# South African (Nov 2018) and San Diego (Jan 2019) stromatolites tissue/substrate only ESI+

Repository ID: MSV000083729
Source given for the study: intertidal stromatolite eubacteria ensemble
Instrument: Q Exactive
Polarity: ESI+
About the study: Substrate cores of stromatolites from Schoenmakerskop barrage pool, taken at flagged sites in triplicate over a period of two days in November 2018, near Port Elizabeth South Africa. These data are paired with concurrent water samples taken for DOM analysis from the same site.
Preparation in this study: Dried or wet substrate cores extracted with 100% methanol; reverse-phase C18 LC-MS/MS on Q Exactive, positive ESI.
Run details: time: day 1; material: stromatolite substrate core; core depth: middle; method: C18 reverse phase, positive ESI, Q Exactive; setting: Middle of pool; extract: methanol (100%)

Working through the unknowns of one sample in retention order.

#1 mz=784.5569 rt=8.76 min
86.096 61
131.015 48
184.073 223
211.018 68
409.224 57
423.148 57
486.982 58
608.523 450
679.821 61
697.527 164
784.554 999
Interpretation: Precursor loses C6H8O6 to 608.523. By mass alone: 86.096 C5H12N+.

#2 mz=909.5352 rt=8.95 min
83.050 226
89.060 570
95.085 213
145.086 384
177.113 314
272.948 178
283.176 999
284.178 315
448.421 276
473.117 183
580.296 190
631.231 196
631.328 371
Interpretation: By mass alone: 145.086 C7H13O3+, 95.085 C7H11+, 89.060 C4H9O2+, 83.050 C5H7O+. Possible markers: 89.060 (polyethylene glycol unit).

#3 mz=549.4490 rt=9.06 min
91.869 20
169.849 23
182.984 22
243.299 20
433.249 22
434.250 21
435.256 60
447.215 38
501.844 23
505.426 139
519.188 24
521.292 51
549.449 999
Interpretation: Ion formula probably C32H62NaO5+. This ion alone may not settle the call.

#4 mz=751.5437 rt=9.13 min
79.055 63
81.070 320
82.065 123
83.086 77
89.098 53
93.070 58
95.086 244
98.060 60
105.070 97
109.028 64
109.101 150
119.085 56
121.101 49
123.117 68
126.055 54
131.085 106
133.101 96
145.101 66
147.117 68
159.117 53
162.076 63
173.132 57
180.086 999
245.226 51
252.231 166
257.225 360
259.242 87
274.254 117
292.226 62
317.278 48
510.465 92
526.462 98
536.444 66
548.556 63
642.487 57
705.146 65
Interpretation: By mass alone: 173.132 C13H17+, 159.117 C12H15+, 147.117 C11H15+, 145.101 C11H13+, 133.101 C10H13+, 131.085 C10H11+, 126.055 C6H8NO2+, 123.117 C9H15+, 119.085 C9H11+, 109.101 C8H13+, 109.028 C6H5O2+, 105.070 C8H9+, 98.060 C5H8NO+, 95.086 C7H11+, 93.070 C7H9+, 83.086 C6H11+, 82.065 C5H8N+, 81.070 C6H9+, 79.055 C6H7+.

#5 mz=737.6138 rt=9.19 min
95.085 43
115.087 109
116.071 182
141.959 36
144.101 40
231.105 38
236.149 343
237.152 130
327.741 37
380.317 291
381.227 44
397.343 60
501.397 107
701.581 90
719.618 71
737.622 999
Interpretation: By mass alone: 116.071 C5H10NO2+, 115.087 C5H11N2O+, 95.085 C7H11+.

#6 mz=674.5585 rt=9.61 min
81.070 67 C6H9+
83.086 37
95.085 109 C7H11+
97.101 60 C7H13+
109.101 70 C8H13+
173.993 32
228.232 250 C14H30NO+
254.284 47 C17H36N+
266.284 241 C18H36N+
284.294 409 C18H38NO+
406.365 34
476.479 65
494.493 999 C32H64NO2+
512.505 216 C32H66NO3+
533.453 34
635.129 40
Interpretation: Probably HexCer 32:0;O2, C38H75NO8, as [M+H]+.

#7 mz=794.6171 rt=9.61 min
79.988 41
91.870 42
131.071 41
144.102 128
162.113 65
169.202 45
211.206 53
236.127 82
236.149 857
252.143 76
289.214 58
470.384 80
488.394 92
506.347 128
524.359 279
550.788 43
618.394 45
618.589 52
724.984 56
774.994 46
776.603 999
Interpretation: By mass alone: 162.113 C7H16NO3+, 144.102 C7H14NO2+.

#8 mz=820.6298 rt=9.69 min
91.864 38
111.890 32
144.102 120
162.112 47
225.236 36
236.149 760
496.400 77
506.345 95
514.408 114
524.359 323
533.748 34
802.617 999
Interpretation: Precursor loses H2O to 802.617. By mass alone: 144.102 C7H14NO2+.
